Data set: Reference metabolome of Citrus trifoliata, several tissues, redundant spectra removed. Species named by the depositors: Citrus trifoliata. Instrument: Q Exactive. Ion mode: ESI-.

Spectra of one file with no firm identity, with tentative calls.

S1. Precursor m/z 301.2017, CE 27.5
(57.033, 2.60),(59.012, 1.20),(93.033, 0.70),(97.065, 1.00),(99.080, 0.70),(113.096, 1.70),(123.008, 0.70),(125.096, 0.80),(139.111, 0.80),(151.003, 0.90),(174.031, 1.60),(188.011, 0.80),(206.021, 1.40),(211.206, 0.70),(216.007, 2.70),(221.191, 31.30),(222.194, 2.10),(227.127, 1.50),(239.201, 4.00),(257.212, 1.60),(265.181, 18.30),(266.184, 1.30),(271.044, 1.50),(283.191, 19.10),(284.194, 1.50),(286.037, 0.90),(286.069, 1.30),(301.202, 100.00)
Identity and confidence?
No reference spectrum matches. No formula scored well. Precursor loses H2O to 283.191, 2 H2O to 265.181.

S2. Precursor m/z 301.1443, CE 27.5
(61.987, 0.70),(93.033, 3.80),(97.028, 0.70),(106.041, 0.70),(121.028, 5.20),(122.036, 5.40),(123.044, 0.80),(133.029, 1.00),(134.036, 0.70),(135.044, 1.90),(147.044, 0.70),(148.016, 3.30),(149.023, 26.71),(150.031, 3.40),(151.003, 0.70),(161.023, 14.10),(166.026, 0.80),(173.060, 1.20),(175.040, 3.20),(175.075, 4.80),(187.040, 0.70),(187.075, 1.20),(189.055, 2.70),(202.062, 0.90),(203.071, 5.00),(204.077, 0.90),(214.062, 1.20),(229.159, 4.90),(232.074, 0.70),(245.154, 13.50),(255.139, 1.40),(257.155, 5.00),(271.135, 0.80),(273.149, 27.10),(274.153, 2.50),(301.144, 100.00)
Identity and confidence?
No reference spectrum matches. No formula scored well. Precursor loses CO to 273.149, CO2 to 257.155. Small ions: 122.036 C5H4N3O-.

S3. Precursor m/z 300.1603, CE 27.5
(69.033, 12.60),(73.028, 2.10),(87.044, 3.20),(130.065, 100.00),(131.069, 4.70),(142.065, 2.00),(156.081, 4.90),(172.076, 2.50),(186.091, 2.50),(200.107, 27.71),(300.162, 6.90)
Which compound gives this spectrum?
The ion is C18H22NO3-.

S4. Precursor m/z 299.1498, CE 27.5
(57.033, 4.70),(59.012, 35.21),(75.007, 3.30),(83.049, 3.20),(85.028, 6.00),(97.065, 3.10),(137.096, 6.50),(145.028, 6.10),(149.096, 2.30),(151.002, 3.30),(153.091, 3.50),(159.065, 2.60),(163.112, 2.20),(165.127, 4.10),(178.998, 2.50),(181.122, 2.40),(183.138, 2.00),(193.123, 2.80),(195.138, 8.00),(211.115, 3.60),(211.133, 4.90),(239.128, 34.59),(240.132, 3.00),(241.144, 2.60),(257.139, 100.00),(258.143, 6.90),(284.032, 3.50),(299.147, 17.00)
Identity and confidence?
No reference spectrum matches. No formula scored well. Precursor loses C2H2O to 257.139, C2H4O2 to 239.128.

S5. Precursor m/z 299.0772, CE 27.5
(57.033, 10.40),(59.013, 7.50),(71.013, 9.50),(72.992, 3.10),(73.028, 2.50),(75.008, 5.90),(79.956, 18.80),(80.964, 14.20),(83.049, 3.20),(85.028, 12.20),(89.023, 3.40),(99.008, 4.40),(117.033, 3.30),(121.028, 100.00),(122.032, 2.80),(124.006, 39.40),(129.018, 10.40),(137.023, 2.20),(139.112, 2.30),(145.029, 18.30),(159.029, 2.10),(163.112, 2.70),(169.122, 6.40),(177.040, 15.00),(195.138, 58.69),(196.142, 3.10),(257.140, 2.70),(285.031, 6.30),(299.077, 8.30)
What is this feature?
Ion C13H15O8-, likely [M-H]- of C13H16O8; structure open.

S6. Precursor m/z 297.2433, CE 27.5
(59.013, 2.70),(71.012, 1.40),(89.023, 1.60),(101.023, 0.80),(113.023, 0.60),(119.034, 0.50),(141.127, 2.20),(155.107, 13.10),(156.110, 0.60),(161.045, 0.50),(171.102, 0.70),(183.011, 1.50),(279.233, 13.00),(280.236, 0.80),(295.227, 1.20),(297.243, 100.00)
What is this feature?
Best ion formula, uncertain: C18H33O3-. This spectrum alone may not be enough to confirm it.

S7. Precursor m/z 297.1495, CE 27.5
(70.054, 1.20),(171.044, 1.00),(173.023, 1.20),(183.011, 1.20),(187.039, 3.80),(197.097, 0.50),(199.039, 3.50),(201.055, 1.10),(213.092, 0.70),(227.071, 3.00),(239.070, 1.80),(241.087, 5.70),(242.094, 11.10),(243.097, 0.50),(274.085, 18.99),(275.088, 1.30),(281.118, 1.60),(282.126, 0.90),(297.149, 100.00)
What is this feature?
Ion C19H21O3-, likely [M-H]- of C19H22O3; structure open.

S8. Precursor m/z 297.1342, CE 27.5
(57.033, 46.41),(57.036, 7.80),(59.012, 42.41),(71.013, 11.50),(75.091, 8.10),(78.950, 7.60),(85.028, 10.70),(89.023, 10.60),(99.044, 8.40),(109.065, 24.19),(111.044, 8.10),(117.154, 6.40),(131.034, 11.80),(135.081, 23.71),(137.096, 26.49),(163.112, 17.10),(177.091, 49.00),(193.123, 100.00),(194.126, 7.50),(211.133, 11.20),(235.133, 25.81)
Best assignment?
Best ion formula, uncertain: C15H21O6-. This spectrum alone may not be enough to confirm it.

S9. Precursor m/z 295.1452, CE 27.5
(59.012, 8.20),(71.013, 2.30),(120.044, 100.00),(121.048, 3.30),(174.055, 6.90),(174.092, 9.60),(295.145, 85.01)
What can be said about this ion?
Ion C18H19N2O2-, likely [M-H]- of C18H20N2O2; structure open.

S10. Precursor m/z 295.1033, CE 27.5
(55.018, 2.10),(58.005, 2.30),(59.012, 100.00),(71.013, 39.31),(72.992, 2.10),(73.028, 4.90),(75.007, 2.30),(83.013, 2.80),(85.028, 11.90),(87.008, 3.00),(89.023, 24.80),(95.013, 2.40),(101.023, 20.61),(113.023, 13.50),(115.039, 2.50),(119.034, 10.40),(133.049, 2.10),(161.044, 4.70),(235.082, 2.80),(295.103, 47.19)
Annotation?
Best ion formula, uncertain: C11H19O9-. This spectrum alone may not be enough to confirm it.

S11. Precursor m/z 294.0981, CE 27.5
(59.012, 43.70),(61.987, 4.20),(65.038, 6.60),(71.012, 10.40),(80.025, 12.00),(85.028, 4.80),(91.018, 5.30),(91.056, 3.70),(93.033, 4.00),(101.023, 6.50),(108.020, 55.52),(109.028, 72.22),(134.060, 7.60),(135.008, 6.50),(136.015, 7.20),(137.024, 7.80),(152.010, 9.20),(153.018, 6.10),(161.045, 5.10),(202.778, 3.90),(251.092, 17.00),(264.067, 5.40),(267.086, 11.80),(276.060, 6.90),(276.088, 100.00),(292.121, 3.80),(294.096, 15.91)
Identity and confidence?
Ion C14H16NO6-, likely [M-H]- of C14H17NO6; structure open.

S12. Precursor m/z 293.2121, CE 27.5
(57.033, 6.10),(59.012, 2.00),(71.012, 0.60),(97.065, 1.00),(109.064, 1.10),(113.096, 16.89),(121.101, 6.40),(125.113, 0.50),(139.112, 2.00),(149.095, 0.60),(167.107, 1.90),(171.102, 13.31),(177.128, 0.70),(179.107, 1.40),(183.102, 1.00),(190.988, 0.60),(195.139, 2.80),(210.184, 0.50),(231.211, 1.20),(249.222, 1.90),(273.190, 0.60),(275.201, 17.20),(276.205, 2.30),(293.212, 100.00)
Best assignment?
Best ion formula, uncertain: C18H29O3-. This spectrum alone may not be enough to confirm it.

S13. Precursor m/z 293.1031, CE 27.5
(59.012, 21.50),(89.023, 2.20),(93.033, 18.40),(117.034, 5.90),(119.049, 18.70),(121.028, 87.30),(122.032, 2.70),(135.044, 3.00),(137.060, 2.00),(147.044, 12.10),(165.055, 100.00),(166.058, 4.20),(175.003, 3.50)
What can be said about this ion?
Best ion formula, uncertain: C15H17O6-.

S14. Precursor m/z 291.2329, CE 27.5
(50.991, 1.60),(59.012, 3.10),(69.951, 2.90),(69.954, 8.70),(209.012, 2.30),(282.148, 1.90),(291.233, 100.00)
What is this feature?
Best ion formula, uncertain: C19H31O2-.

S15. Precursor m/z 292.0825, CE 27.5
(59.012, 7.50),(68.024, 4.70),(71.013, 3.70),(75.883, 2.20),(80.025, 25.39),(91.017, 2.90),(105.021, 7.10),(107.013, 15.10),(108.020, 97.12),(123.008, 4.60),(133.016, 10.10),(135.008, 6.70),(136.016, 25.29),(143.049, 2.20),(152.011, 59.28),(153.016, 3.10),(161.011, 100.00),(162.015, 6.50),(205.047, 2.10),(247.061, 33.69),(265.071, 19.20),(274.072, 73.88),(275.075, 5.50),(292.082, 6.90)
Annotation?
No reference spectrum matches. No formula scored well. Precursor loses H2O to 274.072, CH3NO to 247.061. Small ions: 108.020 C4H2N3O-, 80.025 C3H2N3-.

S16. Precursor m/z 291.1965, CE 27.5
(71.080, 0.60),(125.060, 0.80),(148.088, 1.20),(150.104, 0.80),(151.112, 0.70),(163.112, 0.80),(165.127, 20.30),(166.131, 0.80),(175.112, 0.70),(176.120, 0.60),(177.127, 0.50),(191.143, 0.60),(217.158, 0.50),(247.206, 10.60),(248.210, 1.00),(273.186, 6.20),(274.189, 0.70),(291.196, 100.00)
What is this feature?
Best ion formula, uncertain: C18H27O3-. This spectrum alone may not be enough to confirm it.
